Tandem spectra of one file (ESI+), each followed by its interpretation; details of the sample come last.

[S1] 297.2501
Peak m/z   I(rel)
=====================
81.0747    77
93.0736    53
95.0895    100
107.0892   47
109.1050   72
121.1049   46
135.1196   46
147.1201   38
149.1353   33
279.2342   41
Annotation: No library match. No formula scored well. Elutes at 346 s.

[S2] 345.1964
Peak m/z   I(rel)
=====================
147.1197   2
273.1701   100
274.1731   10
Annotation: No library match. Tentative formulas, best first: C15H29N4O3S+ (score 0.11, explains 83%). Elutes at 242 s.

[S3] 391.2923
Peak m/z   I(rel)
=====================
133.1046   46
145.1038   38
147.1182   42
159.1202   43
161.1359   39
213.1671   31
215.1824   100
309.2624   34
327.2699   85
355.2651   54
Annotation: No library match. No formula scored well. Elutes at 336 s.

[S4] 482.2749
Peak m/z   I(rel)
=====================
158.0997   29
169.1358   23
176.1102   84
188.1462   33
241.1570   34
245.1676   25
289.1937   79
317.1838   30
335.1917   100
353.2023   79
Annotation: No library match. No formula scored well. Elutes at 320 s.

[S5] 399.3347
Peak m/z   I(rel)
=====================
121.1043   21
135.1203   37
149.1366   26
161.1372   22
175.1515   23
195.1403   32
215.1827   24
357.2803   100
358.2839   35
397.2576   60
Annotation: Tentative composition C21H43N4O3+. This spectrum alone may not be enough to confirm it. Some main peaks are unassigned, so the spectrum may be mixed. Elutes at 369 s.

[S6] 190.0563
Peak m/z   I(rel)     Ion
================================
89.0425    7          C4H9S+
116.0531   67         C5H10NS+
117.0563   4
144.0478   100        C6H10NOS+
145.0511   5
162.0583   86         C6H12NO2S+
163.0620   5
Annotation: C7H12NO3S+; most likely C7H11NO3S as [M+H]+. No structure assigned. Elutes at 220 s.

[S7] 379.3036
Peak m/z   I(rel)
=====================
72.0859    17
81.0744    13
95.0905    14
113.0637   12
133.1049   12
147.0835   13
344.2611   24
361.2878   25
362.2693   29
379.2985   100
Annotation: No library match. No formula scored well. Elutes at 298 s.

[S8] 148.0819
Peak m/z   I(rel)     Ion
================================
77.0441    6
94.0696    16
103.0578   49         C5H11S+
105.0490   17
106.0688   100        C4H12NS+
107.0724   8
118.0680   10         C5H12NS+
120.0848   12         C5H14NS+
130.0683   70         C6H12NS+
148.0792   63         precursor
Annotation: C6H14NOS+; most likely C6H13NOS as [M+H]+. No structure assigned. Elutes at 216 s.

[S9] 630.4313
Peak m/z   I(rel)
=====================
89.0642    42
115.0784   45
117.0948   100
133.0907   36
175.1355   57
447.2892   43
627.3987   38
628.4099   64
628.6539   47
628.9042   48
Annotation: Reads as siloxane background ion. This scan alone may not settle the call. Elutes at 540 s.

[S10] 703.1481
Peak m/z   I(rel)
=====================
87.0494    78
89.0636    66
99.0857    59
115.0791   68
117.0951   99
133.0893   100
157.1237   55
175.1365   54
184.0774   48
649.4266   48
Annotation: Reads as siloxane background ion. This scan alone may not settle the call. Elutes at 569 s.

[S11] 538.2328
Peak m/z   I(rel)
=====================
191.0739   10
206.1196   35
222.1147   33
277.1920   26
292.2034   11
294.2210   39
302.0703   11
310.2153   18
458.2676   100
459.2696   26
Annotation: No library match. No formula scored well. Neutral losses: HPO3 to 458.2676. Elutes at 195 s.

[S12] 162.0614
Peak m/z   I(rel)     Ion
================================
89.0427    19         C4H9S+
90.0420    2
107.0544   2          C4H11OS+
116.0534   47         C5H10NS+
117.0583   3
120.0481   6          C4H10NOS+
134.0636   6          C5H12NOS+
144.0477   28         C6H10NOS+
145.0518   2
162.0581   100        precursor
Annotation: C6H12NO2S+; most likely C6H11NO2S as [M+H]+. No structure assigned. Elutes at 205 s.

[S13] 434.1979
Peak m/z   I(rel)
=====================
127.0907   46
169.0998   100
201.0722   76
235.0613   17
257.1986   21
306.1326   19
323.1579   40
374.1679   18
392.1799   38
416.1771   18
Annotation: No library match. No formula scored well. Elutes at 53 s.

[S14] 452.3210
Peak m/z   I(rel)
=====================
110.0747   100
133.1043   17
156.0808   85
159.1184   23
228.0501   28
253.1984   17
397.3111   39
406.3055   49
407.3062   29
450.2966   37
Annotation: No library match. No formula scored well. Elutes at 273 s.

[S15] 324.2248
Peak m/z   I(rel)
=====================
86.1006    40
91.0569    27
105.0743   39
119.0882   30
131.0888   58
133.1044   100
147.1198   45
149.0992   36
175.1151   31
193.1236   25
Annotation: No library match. No formula scored well. Elutes at 235 s.

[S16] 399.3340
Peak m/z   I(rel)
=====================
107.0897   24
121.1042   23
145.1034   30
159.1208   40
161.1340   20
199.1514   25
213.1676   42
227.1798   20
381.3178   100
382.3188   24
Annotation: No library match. No formula scored well. Elutes at 296 s.

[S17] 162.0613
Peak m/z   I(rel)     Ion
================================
89.0427    37         C4H9S+
106.0693   8          C4H12NS+
107.0527   13         C4H11OS+
116.0529   100        C5H10NS+
117.0584   9
133.0554   8
134.0633   34         C5H12NOS+
144.0484   59         C6H10NOS+
145.0517   5
162.0583   45         precursor
Annotation: C6H12NO2S+; most likely C6H11NO2S as [M+H]+. No structure assigned. Elutes at 160 s.

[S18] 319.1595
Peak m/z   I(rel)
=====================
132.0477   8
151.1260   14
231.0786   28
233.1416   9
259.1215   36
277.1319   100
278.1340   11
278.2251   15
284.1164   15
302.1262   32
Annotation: Reads as metal adduct ion. Elutes at 170 s.

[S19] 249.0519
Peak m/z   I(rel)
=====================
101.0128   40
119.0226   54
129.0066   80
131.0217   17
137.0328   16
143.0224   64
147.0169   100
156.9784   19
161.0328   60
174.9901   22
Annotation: Reads as calcium adduct ion (CaC11H14N2Cl+). Elutes at 20 s.

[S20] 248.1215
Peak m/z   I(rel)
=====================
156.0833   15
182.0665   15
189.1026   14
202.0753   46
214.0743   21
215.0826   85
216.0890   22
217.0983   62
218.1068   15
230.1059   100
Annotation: Reads as metal adduct ion. Elutes at 151 s.

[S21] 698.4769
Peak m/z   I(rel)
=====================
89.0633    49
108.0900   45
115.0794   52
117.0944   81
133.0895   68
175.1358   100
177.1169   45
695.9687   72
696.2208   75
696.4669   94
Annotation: Tentative composition C34H68NO13+. This spectrum alone may not be enough to confirm it. Elutes at 558 s.

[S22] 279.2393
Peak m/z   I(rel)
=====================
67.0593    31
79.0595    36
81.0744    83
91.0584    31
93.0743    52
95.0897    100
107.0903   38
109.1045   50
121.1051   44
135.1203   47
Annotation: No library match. No formula scored well. Elutes at 346 s.

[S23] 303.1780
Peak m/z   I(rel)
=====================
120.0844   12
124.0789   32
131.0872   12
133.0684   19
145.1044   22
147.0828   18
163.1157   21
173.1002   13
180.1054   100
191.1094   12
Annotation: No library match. No formula scored well. Elutes at 226 s.

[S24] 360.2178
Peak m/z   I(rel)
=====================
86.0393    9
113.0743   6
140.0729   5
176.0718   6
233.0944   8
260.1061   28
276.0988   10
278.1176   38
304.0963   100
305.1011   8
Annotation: Tentative composition C16H30N3O6+. This scan alone may not settle the call. Some main peaks are unassigned, so the spectrum may be mixed. Elutes at 132 s.

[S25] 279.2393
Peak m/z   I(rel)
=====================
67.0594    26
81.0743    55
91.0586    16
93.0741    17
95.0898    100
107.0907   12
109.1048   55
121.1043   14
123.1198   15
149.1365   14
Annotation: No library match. No formula scored well. Elutes at 394 s.

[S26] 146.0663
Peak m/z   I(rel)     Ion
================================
77.0434    4          C3H9S+
91.0583    19         C4H11S+
101.0430   4          C5H9S+
105.0486   10
117.0605   10
118.0682   6          C5H12NS+
128.0530   100        C6H10NS+
129.0495   36
130.0455   6
146.0633   38         precursor
Annotation: C6H12NOS+; most likely C6H11NOS as [M+H]+. No structure assigned. Elutes at 186 s.

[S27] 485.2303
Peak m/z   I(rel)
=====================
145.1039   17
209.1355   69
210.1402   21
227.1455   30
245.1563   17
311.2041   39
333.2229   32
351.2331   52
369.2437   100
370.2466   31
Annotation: Tentative composition C24H38O8P+. Some main peaks are unassigned, so the spectrum may be mixed. Elutes at 271 s.

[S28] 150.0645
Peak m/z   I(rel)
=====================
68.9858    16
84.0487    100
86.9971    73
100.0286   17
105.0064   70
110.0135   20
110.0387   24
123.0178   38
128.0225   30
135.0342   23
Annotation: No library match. No formula scored well. Neutral losses: C2H7N to 105.0064. Elutes at 22 s.

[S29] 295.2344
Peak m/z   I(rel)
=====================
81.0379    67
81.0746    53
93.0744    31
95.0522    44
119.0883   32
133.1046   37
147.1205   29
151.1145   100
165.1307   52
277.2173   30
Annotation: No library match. No formula scored well. Elutes at 415 s.

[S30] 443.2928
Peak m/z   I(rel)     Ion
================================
86.1008    11
107.0539   12
116.0752   11
187.1470   70         C9H19N2O2+
206.1205   100        C12H16NO2+
207.1235   15
215.1419   24         C10H19N2O3+
220.1351   14         C13H18NO2+
277.1937   18         C16H25N2O2+
425.2473   18
Annotation: C21H39N4O6+; most likely C21H38N4O6 as [M+H]+. No structure assigned. Elutes at 211 s.

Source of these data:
Organism: Mus musculus
Mass spectrometer: impact
Preparation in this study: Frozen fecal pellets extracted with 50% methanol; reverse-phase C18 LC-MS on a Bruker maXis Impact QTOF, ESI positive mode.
Extract: 50% methanol
Latitude and longitude as deposited: 32.84 N, 117.26 W
Treatment: Trypanosoma cruzi infection (CL+Luc)
Method: LC-MS C18 positive ESI, maXis Impact
Infection phase: post
Material: feces
Time: day 64 post-infection
Health: Chagas disease (infected)
Keywords: Chagas, fecal, Trypanosoma cruzi
Accession: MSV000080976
